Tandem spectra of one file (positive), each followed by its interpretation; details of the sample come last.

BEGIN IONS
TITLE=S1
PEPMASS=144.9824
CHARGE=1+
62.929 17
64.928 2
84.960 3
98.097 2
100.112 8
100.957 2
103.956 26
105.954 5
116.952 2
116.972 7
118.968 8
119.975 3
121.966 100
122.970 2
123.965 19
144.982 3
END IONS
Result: Reads as inorganic or metal-containing ion. Retention time: 8.4 min.

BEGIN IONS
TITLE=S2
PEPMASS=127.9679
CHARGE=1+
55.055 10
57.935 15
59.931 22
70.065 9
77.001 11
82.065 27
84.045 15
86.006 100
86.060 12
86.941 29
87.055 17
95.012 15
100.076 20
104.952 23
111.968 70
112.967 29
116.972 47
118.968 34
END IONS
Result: No annotation. Retention time: 8.4 min.

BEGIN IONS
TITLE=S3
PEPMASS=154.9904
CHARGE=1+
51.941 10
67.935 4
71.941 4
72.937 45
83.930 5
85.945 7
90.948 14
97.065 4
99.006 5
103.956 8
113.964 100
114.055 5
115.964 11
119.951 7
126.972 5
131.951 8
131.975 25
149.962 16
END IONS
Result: Reads as inorganic or metal-containing ion. Retention time: 8.4 min.

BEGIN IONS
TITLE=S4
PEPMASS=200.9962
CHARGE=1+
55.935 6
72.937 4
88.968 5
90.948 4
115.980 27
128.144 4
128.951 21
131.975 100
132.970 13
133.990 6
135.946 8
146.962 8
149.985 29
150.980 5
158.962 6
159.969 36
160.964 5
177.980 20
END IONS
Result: Reads as inorganic or metal-containing ion. Retention time: 8.4 min.

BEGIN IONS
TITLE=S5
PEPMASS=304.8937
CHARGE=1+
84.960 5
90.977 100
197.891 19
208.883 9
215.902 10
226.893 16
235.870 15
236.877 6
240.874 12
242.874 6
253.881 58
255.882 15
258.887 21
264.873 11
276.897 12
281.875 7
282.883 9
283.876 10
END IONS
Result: Reads as inorganic or metal-containing ion. Retention time: 8.4 min.

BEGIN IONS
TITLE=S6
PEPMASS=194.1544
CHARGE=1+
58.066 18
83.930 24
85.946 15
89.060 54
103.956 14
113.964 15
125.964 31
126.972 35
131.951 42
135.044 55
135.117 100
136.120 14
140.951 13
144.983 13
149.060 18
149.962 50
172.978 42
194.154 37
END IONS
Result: Ion formula probably C12H20NO+. This scan alone may not settle the call. Much of the strong signal is not assigned to this ion. Retention time: 8.3 min.

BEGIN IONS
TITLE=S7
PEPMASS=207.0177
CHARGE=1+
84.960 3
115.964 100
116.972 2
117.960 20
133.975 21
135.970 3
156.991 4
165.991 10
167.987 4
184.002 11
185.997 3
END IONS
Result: Reads as inorganic or metal-containing ion. Retention time: 8.3 min.

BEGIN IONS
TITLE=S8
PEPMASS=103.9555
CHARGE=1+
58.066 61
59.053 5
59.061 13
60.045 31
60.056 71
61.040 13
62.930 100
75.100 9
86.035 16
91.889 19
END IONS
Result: No confident match or formula. Retention time: 8.3 min.

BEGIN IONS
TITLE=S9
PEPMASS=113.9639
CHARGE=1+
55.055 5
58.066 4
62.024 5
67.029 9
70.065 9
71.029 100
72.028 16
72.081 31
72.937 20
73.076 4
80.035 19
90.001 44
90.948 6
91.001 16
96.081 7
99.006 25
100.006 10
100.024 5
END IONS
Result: No confident match or formula. Retention time: 8.4 min.

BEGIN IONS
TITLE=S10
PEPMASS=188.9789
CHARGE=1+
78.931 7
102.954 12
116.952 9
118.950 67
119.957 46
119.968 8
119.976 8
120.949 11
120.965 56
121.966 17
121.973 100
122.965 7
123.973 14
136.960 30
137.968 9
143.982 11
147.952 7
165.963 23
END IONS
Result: Reads as inorganic or metal-containing ion. Retention time: 8.4 min.

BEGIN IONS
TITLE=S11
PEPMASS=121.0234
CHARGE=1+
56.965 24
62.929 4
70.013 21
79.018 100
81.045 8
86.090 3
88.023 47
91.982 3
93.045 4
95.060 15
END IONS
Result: Unknown. Retention time: 8.3 min.

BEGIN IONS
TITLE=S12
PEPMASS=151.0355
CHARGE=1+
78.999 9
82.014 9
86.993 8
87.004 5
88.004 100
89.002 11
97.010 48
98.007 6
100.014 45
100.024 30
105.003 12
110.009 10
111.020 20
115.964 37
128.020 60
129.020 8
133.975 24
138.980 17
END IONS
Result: Reads as magnesium adduct ion (MgC5H7N2O2+). This scan alone may not settle the call. Retention time: 8.4 min.

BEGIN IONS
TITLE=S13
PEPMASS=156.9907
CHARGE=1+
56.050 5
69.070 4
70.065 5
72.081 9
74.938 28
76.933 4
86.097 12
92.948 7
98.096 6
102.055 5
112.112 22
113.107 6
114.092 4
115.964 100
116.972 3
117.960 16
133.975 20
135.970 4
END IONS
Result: Reads as inorganic or metal-containing ion. This scan alone may not settle the call. Retention time: 8.4 min.

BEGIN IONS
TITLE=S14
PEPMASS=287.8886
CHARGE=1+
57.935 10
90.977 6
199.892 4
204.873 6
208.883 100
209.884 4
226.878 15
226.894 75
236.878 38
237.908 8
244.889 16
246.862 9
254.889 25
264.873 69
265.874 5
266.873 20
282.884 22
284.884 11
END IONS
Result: Reads as inorganic or metal-containing ion. Retention time: 8.4 min.

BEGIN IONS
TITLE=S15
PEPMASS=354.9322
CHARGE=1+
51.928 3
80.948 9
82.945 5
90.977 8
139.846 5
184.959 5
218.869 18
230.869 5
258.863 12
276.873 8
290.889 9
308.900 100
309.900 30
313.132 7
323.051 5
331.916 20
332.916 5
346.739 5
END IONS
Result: Reads as inorganic or metal-containing ion. Retention time: 8.3 min.

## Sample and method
Source: Mus musculus
Instrument: Q Exactive
Run details: material: feces
Project: Mono-Colonized GF Reporter Mice
